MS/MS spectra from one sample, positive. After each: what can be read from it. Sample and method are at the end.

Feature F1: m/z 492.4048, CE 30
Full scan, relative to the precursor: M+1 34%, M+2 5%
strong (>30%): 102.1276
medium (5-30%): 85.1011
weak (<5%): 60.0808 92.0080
Ion formula probably C30H54NO4+. Retention 1301 s.

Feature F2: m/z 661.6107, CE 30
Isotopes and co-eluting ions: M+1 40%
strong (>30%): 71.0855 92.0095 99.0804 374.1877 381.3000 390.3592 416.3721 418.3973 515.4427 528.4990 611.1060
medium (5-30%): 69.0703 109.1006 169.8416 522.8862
By mass alone: 109.1006 C8H13+, 99.0804 C6H11O+, 71.0855 C5H11+. Retention 1301 s.

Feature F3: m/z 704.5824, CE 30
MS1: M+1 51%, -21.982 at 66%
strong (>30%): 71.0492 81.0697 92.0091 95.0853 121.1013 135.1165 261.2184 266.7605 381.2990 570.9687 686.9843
Fragment formulas: 381.2990 C23H41O4+, 135.1165 C10H15+, 121.1013 C9H13+, 95.0853 C7H11+, 81.0697 C6H9+, 71.0492 C4H7O+. Ion formula probably C43H78NO6+. Retention 1301 s.

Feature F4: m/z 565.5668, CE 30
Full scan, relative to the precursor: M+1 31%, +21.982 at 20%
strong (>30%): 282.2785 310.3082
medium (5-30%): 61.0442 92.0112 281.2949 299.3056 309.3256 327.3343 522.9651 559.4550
Ion formula probably C36H73N2O2+. This spectrum alone may not be enough to confirm it. Retention 1302 s.
Ranked candidates for C36H72N2O2 [M+H]+: 11% N-[2-(hexadecanoylamino)ethyl]octadecanamide, CCCCCCCCCCCCCCCCCC(=O)NCCNC(=O)CCCCCCCCCCCCCCC | 5% CCCCCCCCCCCCCCCC(=O)NCCN(CC)C(=O)CCCCCCCCCCCCCCC (in silico) | 84% none of these

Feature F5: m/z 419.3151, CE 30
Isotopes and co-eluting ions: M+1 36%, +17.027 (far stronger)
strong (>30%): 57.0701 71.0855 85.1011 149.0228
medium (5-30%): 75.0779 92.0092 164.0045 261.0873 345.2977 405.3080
Main product ions: 149.0228 C8H5O3+, 85.1011 C6H13+, 71.0855 C5H11+. Ion C26H43O4+, likely [M+H]+ of C26H42O4; structure open. Likely class: Benzene and substituted derivatives. Retention 1302 s.
Ranked candidates for C26H42O4 [M+H]+: 30% Diisononyl phthalate, CC(C)CCCCCCOC(=O)c1ccccc1C(=O)OCCCCCCC(C)C | 5% Bis(3,5,5-trimethylhexyl) phthalate, CC(CCOC(=O)c1ccccc1C(=O)OCCC(C)CC(C)(C)C)CC(C)(C)C | 3% bis(2,4-dimethylheptyl) benzene-1,2-dicarboxylate, CCCC(C)CC(C)COC(=O)c1ccccc1C(=O)OCC(C)CC(C)CCC | 62% none of these

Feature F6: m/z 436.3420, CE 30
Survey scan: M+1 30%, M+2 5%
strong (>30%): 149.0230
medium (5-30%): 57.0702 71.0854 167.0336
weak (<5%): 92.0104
Peaks explained: 167.0336 C8H7O4+, 149.0230 C8H5O3+, 71.0854 C5H11+. Ion C26H46NO4+, likely [M+NH4]+ of C26H42O4; structure open. Retention 1302 s.
Ranked candidates for C26H42O4 [M+NH4]+: 11% Dinonyl phthalate, CCCCCCCCCOC(=O)c1ccccc1C(=O)OCCCCCCCCC | 5% Octyl decyl phthalate, CCCCCCCCCCOC(=O)c1ccccc1C(=O)OCCCCCCCC | 4% 1-O-heptyl 2-O-undecyl benzene-1,2-dicarboxylate, CCCCCCCCCCCOC(=O)c1ccccc1C(=O)OCCCCCCC | 3% bis(2-ethylheptyl) benzene-1,2-dicarboxylate, CCCCCC(CC)COC(=O)c1ccccc1C(=O)OCC(CC)CCCCC | 77% none of these

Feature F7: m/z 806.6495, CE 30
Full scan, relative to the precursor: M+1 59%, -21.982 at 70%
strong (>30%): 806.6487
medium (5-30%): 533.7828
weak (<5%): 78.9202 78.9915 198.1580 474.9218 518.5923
Composition C46H89NNaO8+; not identified further. This ion alone may not settle the call. Retention 1303 s.

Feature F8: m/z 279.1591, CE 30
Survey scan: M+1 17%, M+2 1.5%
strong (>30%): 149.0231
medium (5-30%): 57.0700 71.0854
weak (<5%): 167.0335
Main product ions: 149.0231 C8H5O3+, 71.0854 C5H11+. Tentatively MEHP, CCCCC(CC)COC(=O)c1ccccc1C(=O)O (C16H22O4, [M+H]+). Retention 1303 s.
Ranked candidates for C16H22O4 [M+H]+: 66% MEHP, CCCCC(CC)COC(=O)c1ccccc1C(=O)O | 4% Octyl hydrogen phthalate, CCCCCCCCOC(=O)c1ccccc1C(=O)O | 30% none of these

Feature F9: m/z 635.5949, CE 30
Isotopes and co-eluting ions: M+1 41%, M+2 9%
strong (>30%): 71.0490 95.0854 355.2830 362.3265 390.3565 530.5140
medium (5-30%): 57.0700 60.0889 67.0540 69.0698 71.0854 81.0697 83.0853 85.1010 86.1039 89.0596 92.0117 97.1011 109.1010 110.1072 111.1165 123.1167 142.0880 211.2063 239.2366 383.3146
By mass alone: 95.0854 C7H11+, 71.0490 C4H7O+, 57.0700 C4H9+. Retention 1304 s.

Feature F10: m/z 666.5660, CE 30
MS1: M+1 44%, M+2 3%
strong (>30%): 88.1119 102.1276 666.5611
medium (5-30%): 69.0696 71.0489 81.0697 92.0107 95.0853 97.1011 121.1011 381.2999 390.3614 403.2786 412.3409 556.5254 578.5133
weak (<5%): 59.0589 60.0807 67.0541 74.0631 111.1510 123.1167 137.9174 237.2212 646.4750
Ranked ion formulas (unconfirmed): C40H76NO6+ (score 0.83, explains 78%). By mass alone: 102.1276 C6H16N+, 88.1119 C5H14N+, 81.0697 C6H9+. Retention 1305 s.

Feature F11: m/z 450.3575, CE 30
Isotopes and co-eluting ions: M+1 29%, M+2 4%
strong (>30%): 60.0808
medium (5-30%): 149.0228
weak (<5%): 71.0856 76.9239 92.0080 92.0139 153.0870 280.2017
Composition C27H48NO4+; not identified further. A better scan would help confirm this. Retention 1306 s.

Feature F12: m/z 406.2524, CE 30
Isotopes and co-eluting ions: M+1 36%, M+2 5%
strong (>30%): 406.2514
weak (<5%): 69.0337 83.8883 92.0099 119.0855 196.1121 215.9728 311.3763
Composition C30H32N+; not identified further. A better scan would help confirm this. Retention 1306 s.

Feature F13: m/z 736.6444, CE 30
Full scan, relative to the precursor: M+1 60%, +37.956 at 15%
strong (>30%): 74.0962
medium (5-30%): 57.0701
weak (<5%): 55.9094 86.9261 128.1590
Main product ions: 74.0962 C4H12N+, 57.0701 C4H9+. Ion formula probably C45H86NO6+. Retention 1306 s.

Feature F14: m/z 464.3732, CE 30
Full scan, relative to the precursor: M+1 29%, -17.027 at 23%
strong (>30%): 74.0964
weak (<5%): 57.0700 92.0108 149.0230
Fragment formulas: 74.0964 C4H12N+, 57.0700 C4H9+. Ion formula probably C28H50NO4+. Retention 1307 s.

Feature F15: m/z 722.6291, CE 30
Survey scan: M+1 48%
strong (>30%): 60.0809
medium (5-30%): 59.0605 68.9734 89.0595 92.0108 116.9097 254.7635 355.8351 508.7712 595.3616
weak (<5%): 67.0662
Ion formula probably C44H84NO6+. This ion alone may not settle the call. Retention 1307 s.

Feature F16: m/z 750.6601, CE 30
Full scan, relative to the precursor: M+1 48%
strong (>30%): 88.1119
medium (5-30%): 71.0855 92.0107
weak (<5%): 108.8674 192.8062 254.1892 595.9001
Ion formula probably C46H88NO6+. Retention 1307 s.

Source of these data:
Species: Mus musculus
Mass spectrometer: Thermo Q Exactive Orbitrap
Sample metadata: cobalamin: 500 nM; dose: 100 uM; genotype: Bckdha knockout; strain: 3T3-L1; treatment: iso-FA 16:0[D7] tracer; material: differentiated adipocytes (cultured cells); time: 96 h
Dataset: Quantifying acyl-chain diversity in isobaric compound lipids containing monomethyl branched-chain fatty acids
